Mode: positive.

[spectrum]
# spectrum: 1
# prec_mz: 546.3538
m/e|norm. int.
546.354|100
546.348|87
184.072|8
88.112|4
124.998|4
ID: Likely formula C28H52NO7P ([M+H]+, ion C28H53NO7P+). Confidence 0.79. Eluted at 2.5 min.
Peak assignments: m/z 88.112 C5H14N+ | m/z 184.072 C5H15NO4P+ | m/z 546.354 precursor

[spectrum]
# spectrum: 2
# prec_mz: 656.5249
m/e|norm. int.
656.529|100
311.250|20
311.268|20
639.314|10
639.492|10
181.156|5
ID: Ion formula probably C41H70NO5+. This scan alone may not settle the call. Eluted at 9.7 min.

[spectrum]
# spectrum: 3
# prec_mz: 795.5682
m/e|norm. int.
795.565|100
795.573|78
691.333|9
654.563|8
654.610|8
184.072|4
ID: Ion formula probably C44H80N2O8P+. Eluted at 11.6 min.

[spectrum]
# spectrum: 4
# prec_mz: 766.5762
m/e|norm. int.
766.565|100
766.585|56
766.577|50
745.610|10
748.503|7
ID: Ion formula probably C44H81NO7P+. Eluted at 11.9 min.

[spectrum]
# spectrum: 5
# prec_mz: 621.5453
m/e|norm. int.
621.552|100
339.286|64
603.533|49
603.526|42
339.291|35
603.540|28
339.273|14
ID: Likely formula C39H72O5 ([M+H]+, ion C39H73O5+). Confidence 0.76. Eluted at 13.9 min.
Peak assignments: m/z 339.286 C21H39O3+ | m/z 339.291 C21H39O3+ | m/z 603.533 C39H71O4+ loss of H2O | m/z 603.540 C39H71O4+ loss of H2O | m/z 621.552 precursor

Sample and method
Organism or sample type: Homo sapiens
Preparation in this study: Plasma lipid extraction; UPLC (ACQUITY H-Class) coupled to TripleTOF 5600 mass spectrometer.
Study design: Plasma lipidomics of women with cervical intraepithelial neoplasia grades 1 and 2/3, cervical cancer, and healthy controls. The study asks how plasma lipids change along progression from normal to precancer to cancer.
Material: plasma
Study: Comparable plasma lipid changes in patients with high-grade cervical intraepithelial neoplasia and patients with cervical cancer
